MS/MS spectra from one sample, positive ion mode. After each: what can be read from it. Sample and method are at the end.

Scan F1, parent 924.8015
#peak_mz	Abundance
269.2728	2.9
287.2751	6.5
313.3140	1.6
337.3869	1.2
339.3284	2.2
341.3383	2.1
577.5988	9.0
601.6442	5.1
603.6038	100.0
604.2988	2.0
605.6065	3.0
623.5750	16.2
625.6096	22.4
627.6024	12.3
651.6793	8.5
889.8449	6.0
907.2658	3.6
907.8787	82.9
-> Composition C59H106NO6+; not identified further. This scan alone may not settle the call. tR 1663 s.

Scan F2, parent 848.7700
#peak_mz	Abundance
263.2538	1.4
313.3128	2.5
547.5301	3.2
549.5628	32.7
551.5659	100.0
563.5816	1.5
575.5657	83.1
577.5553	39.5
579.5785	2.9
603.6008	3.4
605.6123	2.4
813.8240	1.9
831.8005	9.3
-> Composition C53H102NO6+; not identified further. Likely class: Glycerolipids. This scan alone may not settle the call. Estimated probability 0.93. tR 1677 s.
Assigned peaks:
- 549.5628 C37H73O2+
- 577.5553 C38H73O3+

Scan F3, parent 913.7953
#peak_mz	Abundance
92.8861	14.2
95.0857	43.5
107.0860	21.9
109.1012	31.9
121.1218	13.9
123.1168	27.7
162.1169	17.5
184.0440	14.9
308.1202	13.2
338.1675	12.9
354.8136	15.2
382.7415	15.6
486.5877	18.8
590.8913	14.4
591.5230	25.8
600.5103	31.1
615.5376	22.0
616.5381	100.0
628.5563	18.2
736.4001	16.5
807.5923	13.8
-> Best ion formula, uncertain: C57H105N2O6+. This ion alone may not settle the call. Estimated probability 0.86. tR 1651 s.
Assigned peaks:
- 95.0857 C7H11+
- 107.0860 C8H11+
- 109.1012 C8H13+
- 123.1168 C9H15+
- 591.5230 C37H69NO4+•
- 615.5376 C40H71O4+
- 628.5563 C40H72N2O3+•

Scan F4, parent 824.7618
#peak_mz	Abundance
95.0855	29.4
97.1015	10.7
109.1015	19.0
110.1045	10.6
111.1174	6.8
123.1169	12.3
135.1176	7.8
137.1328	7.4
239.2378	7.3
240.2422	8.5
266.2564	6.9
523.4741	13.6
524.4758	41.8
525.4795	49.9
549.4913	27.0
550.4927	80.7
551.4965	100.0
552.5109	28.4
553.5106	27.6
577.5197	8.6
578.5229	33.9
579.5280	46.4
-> Composition C51H100NO6+; not identified further. The selected precursor is its M+2 isotope peak. tR 1667 s.

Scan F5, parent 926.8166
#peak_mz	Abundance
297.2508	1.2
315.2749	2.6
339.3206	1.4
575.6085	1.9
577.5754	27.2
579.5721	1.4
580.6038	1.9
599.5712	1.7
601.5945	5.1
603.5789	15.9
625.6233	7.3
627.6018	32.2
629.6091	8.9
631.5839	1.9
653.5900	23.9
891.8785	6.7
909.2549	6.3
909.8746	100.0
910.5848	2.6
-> Best ion formula, uncertain: C59H108NO6+. Much of the strong signal is not assigned to this ion. tR 1677 s.

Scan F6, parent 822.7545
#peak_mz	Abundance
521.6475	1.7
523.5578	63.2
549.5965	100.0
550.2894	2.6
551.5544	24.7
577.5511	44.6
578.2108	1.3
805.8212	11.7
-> Best ion formula, uncertain: C51H100NO6+. This scan alone may not settle the call. tR 1661 s.

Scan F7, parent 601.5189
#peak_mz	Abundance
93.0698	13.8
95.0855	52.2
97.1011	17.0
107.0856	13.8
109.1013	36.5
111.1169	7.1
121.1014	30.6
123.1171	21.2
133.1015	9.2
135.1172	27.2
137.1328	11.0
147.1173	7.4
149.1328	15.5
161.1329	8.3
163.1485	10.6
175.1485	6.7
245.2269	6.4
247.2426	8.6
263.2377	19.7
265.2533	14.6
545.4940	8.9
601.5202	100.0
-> Best ion formula, uncertain: C39H69O4+. Estimated probability 0.85. tR 1675 s.
Assigned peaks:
- 93.0698 C7H9+
- 95.0855 C7H11+
- 97.1011 C7H13+
- 107.0856 C8H11+
- 109.1013 C8H13+
- 111.1169 C8H15+
- 121.1014 C9H13+
- 123.1171 C9H15+
- 133.1015 C10H13+
- 135.1172 C10H15+
- 137.1328 C10H17+
- 147.1173 C11H15+
- 149.1328 C11H17+
- 161.1329 C12H17+
- 163.1485 C12H19+
- 175.1485 C13H19+
- 245.2269 C18H29+
- 247.2426 C18H31+
- 263.2377 C18H31O+
- 265.2533 C18H33O+
- 545.4940 C36H65O3+ (loss of C3H4O)
- 601.5202 C39H69O4+ precursor

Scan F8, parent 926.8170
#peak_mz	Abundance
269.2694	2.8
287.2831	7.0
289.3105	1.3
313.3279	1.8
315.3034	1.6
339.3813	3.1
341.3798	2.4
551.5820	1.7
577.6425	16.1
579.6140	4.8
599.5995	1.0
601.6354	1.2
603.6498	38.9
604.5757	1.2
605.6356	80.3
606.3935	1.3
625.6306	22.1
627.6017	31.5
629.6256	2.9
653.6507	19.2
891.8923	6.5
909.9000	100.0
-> Best ion formula, uncertain: C59H108NO6+. This scan alone may not settle the call. tR 1686 s.

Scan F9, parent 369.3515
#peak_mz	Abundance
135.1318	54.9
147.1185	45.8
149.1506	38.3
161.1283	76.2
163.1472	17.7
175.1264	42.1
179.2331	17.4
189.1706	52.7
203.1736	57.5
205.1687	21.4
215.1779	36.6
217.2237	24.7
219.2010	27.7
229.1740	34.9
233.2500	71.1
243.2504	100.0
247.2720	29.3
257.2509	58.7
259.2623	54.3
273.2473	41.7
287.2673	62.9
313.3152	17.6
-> Best ion formula, uncertain: C27H45+. This scan alone may not settle the call. Much of the strong signal is not assigned to this ion. tR 1685 s.

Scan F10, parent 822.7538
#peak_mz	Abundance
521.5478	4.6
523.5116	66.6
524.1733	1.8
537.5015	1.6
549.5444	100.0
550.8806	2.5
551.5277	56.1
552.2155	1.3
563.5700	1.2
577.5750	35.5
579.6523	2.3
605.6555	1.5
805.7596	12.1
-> Composition C51H100NO6+; not identified further. This scan alone may not settle the call. tR 1671 s.

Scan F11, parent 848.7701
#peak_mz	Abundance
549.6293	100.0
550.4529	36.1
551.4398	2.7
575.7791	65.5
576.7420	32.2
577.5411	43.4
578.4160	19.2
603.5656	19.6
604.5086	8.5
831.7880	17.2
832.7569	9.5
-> Best ion formula, uncertain: C53H102NO6+. tR 1659 s.

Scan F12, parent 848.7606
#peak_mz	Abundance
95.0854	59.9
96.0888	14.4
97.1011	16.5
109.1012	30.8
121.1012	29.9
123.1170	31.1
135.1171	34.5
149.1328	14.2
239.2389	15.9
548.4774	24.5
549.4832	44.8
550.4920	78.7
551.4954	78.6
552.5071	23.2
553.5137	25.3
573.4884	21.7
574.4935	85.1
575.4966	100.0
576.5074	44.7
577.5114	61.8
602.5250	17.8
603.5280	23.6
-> Composition C53H100NO6+; not identified further. The selected precursor is its M+2 isotope peak. tR 1644 s.

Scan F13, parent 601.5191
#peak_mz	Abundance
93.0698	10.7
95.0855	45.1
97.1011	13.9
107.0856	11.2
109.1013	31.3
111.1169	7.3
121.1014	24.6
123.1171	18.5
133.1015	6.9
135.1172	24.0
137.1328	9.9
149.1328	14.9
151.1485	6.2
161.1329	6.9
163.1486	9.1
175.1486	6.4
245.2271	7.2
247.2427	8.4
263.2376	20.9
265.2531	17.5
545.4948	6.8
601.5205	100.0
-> Best ion formula, uncertain: C39H69O4+. Estimated probability 0.85. tR 1665 s.
Assigned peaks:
- 93.0698 C7H9+
- 95.0855 C7H11+
- 97.1011 C7H13+
- 107.0856 C8H11+
- 109.1013 C8H13+
- 111.1169 C8H15+
- 121.1014 C9H13+
- 123.1171 C9H15+
- 133.1015 C10H13+
- 135.1172 C10H15+
- 137.1328 C10H17+
- 149.1328 C11H17+
- 151.1485 C11H19+
- 161.1329 C12H17+
- 163.1486 C12H19+
- 175.1486 C13H19+
- 245.2271 C18H29+
- 247.2427 C18H31+
- 263.2376 C18H31O+
- 265.2531 C18H33O+
- 545.4948 C36H65O3+ (loss of C3H4O)
- 601.5205 C39H69O4+ precursor

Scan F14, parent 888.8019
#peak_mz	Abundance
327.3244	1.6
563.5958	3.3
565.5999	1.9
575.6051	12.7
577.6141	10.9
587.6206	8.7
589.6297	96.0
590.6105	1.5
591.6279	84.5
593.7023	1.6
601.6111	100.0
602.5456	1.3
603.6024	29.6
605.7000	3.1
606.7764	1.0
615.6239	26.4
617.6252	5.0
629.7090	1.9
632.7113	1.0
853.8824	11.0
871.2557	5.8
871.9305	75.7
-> Best ion formula, uncertain: C56H106NO6+. tR 1687 s.

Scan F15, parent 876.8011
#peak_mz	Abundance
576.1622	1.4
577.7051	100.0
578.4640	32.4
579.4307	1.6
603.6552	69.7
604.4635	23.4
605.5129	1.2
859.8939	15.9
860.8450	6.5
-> Best ion formula, uncertain: C55H106NO6+. This scan alone may not settle the call. tR 1687 s.

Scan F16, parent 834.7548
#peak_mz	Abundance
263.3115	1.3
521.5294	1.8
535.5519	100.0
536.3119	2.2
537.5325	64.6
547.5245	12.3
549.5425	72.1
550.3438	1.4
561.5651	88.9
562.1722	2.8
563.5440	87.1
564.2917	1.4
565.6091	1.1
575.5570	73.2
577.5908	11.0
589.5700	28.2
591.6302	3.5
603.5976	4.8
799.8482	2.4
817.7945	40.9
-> Best ion formula, uncertain: C52H100NO6+. tR 1648 s.

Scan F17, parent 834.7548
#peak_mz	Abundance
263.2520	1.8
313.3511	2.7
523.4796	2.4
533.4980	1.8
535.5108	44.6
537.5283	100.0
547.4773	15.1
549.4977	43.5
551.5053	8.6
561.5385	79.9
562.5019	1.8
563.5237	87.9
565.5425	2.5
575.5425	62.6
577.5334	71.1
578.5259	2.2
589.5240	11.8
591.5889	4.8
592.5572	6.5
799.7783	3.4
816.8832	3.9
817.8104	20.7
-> Best ion formula, uncertain: C52H100NO6+. tR 1657 s.

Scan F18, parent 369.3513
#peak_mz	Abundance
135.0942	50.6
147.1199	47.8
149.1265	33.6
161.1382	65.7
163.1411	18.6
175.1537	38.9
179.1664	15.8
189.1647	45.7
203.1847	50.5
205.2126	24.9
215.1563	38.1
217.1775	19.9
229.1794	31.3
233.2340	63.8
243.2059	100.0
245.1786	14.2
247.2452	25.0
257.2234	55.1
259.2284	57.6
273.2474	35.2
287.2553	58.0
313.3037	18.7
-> Best ion formula, uncertain: C27H45+. This scan alone may not settle the call. Much of the strong signal is not assigned to this ion. tR 1677 s.

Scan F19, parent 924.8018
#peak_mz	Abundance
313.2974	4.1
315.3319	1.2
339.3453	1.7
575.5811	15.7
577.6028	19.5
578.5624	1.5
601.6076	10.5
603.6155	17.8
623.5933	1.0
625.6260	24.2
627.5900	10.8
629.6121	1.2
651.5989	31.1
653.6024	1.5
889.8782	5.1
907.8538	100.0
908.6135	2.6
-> Best ion formula, uncertain: C59H106NO6+. tR 1654 s.

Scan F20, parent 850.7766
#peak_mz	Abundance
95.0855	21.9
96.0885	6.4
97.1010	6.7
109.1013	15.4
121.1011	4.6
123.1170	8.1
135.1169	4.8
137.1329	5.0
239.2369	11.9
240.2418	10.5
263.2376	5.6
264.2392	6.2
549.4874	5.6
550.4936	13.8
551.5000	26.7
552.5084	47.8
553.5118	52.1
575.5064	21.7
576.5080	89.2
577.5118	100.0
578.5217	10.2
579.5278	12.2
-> Composition C53H102NO6+; not identified further. The selected precursor is its M+2 isotope peak. tR 1670 s.

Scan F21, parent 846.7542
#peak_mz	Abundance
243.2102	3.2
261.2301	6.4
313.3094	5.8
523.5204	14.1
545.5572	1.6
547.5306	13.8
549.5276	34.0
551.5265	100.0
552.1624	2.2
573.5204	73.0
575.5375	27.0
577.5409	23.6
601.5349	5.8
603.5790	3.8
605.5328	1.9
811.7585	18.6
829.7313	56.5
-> Composition C53H100NO6+; not identified further. This scan alone may not settle the call. tR 1652 s.

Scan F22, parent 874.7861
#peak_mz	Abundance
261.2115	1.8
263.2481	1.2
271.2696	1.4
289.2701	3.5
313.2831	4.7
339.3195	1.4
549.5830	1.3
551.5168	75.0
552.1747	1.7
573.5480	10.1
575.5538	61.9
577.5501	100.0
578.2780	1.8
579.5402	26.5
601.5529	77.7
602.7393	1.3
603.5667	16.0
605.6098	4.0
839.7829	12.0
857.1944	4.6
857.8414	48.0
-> Best ion formula, uncertain: C55H104NO6+. This scan alone may not settle the call. tR 1683 s.

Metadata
Mass spectrometer: LTQ Velos ETD
This injection: method: LC-MS/MS lipidomics positive mode; run type: pooled QC
Study: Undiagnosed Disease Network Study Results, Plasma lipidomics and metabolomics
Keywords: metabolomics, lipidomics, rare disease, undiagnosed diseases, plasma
